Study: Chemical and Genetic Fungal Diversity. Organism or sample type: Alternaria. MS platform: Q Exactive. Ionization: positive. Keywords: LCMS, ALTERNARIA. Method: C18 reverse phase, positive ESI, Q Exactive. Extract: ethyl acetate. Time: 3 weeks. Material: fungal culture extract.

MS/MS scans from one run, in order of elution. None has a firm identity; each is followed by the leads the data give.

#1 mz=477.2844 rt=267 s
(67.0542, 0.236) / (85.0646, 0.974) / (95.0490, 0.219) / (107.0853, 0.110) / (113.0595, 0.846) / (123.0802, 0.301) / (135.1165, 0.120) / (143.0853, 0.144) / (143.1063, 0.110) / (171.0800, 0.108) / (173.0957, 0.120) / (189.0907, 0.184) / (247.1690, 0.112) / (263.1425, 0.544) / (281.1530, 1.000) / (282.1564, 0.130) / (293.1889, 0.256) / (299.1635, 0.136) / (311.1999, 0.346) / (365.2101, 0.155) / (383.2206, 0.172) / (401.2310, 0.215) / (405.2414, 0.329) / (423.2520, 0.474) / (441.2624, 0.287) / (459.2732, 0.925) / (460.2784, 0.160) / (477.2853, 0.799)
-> C27H41O7+; most likely C27H40O7 as [M+H]+. No structure assigned.
Assigned peaks: m/z 477.2853 C27H41O7+ (precursor); m/z 459.2732 C27H39O6+ (H2O lost); m/z 441.2624 C27H37O5+ (2 H2O lost); m/z 423.2520 C27H35O4+ (3 H2O lost); m/z 405.2414 C27H33O3+ (H8O4 lost); m/z 401.2310 C24H33O5+ (C3H8O2 lost); m/z 383.2206 C24H31O4+ (C3H10O3 lost); m/z 365.2101 C24H29O3+; m/z 311.1999 C21H27O2+; m/z 299.1635 C19H23O3+; m/z 247.1690 C16H23O2+; m/z 189.0907 C12H13O2+; m/z 173.0957 C12H13O+; m/z 171.0800 C12H11O+; m/z 143.1063 C8H15O2+; m/z 143.0853 C11H11+; m/z 135.1165 C10H15+; m/z 123.0802 C8H11O+; m/z 113.0595 C6H9O2+; m/z 107.0853 C8H11+; m/z 95.0490 C6H7O+; m/z 85.0646 C5H9O+; m/z 67.0542 C5H7+

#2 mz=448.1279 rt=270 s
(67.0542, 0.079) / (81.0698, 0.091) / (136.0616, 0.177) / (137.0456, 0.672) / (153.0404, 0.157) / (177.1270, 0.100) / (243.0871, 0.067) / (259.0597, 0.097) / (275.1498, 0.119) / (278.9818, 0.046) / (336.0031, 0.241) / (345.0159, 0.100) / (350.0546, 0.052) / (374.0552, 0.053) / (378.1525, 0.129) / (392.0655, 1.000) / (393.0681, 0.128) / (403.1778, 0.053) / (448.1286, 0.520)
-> Mass differences fit C4H8 to 392.0655. By mass alone: 137.0456 C5H5N4O+, 136.0616 C5H6N5+, 81.0698 C6H9+, 67.0542 C5H7+. Often a marker: 136.0616 (protonated adenine); isomers are possible. Tentative formulas, best first: C19H22N5O6S+, score 0.40. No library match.

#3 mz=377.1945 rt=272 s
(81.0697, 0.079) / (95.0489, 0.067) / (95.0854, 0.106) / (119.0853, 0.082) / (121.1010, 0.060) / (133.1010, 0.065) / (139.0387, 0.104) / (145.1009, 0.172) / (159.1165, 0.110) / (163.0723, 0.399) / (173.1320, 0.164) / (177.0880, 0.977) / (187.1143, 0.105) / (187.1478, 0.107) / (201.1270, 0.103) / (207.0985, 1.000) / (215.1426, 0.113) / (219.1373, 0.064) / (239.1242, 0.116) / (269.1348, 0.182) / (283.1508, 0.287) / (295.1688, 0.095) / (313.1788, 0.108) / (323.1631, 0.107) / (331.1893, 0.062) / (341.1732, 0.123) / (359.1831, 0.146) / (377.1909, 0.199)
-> Ion formula C21H29O6+; adduct and structure open. This scan alone may not settle the call. Much of the strong signal is not assigned to this ion.

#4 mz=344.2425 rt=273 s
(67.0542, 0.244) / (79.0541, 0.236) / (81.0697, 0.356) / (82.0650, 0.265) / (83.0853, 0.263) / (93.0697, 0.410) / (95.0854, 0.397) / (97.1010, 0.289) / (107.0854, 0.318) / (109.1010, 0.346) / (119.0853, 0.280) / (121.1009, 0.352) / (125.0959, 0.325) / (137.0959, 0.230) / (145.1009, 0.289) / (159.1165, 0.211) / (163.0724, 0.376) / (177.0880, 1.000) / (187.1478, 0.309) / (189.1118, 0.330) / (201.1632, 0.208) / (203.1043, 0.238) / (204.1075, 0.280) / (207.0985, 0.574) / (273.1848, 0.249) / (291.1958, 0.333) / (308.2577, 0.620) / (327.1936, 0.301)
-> Best ion formula, uncertain: C18H34NO5+. This scan alone may not settle the call.
Assigned peaks: m/z 291.1958 C18H27O3+ (2 H2O + NH3 lost); m/z 273.1848 C18H25O2+ (H9NO3 lost); m/z 201.1632 C15H21+; m/z 189.1118 C9H17O4+; m/z 187.1478 C14H19+; m/z 159.1165 C12H15+; m/z 145.1009 C11H13+; m/z 137.0959 C9H13O+; m/z 125.0959 C8H13O+; m/z 119.0853 C9H11+; m/z 109.1010 C8H13+; m/z 107.0854 C8H11+; m/z 97.1010 C7H13+; m/z 95.0854 C7H11+; m/z 93.0697 C7H9+; m/z 83.0853 C6H11+; m/z 82.0650 C5H8N+; m/z 81.0697 C6H9+; m/z 79.0541 C6H7+; m/z 67.0542 C5H7+

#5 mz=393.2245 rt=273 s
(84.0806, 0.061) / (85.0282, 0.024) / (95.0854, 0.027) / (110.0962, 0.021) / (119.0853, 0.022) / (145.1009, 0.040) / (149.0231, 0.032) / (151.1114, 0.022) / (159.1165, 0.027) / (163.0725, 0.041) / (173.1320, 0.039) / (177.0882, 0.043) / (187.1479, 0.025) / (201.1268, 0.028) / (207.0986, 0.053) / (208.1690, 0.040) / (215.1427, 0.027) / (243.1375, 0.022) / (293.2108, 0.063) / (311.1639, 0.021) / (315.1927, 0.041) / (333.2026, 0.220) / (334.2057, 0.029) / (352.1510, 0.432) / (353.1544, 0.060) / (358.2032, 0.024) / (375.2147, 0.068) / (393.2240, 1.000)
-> Mass differences fit H2O to 375.2147, C2H4O2 to 333.2026. By mass alone: 173.1320 C13H17+, 159.1165 C12H15+, 145.1009 C11H13+, 119.0853 C9H11+, 95.0854 C7H11+, 85.0282 C4H5O2+, 84.0806 C5H10N+. No confident formula. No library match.

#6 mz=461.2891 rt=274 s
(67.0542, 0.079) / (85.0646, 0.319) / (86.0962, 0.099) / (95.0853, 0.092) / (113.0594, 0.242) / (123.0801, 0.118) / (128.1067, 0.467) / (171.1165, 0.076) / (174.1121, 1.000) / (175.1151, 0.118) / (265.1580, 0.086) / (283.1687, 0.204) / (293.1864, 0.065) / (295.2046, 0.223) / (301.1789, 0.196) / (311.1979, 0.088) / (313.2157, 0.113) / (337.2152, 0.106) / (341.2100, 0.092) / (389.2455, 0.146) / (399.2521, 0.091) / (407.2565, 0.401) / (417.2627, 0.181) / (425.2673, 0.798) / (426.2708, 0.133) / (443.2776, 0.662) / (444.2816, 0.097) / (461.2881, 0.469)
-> C27H41O6+; most likely C27H40O6 as [M+H]+. No structure assigned. This scan alone may not settle the call.
Assigned peaks: m/z 461.2881 C27H41O6+ (precursor); m/z 443.2776 C27H39O5+ (H2O lost); m/z 425.2673 C27H37O4+ (2 H2O lost); m/z 417.2627 C25H37O5+ (C2H4O lost); m/z 407.2565 C27H35O3+ (3 H2O lost); m/z 399.2521 C25H35O4+ (C2H6O2 lost); m/z 389.2455 C27H33O2+ (H8O4 lost); m/z 341.2100 C22H29O3+; m/z 313.2157 C21H29O2+; m/z 301.1789 C19H25O3+; m/z 295.2046 C21H27O+; m/z 283.1687 C19H23O2+; m/z 171.1165 C13H15+; m/z 123.0801 C8H11O+; m/z 113.0594 C6H9O2+; m/z 95.0853 C7H11+; m/z 85.0646 C5H9O+; m/z 67.0542 C5H7+

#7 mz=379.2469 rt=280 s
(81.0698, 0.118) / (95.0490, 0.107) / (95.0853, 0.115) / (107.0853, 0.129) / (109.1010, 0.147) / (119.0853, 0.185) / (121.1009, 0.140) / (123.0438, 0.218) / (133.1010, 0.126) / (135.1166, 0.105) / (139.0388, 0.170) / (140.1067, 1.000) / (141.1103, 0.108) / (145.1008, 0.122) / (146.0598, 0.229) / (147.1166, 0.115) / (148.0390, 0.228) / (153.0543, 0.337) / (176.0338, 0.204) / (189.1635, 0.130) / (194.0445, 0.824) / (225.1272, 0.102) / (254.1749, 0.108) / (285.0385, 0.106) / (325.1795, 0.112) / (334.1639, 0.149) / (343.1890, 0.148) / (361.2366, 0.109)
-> Best ion formula, uncertain: C22H35O5+. Much of the strong signal is not assigned to this ion.

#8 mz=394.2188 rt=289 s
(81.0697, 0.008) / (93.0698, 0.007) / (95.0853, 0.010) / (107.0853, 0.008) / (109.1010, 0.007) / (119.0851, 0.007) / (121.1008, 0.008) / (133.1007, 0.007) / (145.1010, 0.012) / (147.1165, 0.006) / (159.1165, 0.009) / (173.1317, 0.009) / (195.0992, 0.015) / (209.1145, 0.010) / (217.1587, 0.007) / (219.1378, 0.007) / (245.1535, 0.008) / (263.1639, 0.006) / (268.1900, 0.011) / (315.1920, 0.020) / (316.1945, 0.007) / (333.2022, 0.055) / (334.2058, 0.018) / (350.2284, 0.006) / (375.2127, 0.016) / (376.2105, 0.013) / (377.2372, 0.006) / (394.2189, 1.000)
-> Best ion formula, uncertain: C19H33NNaO6+.
Assigned peaks: m/z 394.2189 C19H33NNaO6+ (precursor); m/z 350.2284 C18H33NNaO4+ (CO2 lost); m/z 333.2022 C18H30NaO4+ (CH3NO2 lost); m/z 315.1920 C18H28NaO3+ (CH5NO3 lost); m/z 268.1900 C15H26NO3+; m/z 263.1639 C16H23O3+; m/z 245.1535 C16H21O2+; m/z 219.1378 C14H19O2+; m/z 217.1587 C15H21O+; m/z 209.1145 C10H18NaO3+; m/z 195.0992 C9H16NaO3+; m/z 173.1317 C13H17+; m/z 159.1165 C12H15+; m/z 147.1165 C11H15+; m/z 145.1010 C11H13+; m/z 119.0851 C9H11+; m/z 109.1010 C8H13+; m/z 107.0853 C8H11+; m/z 95.0853 C7H11+; m/z 93.0698 C7H9+; m/z 81.0697 C6H9+
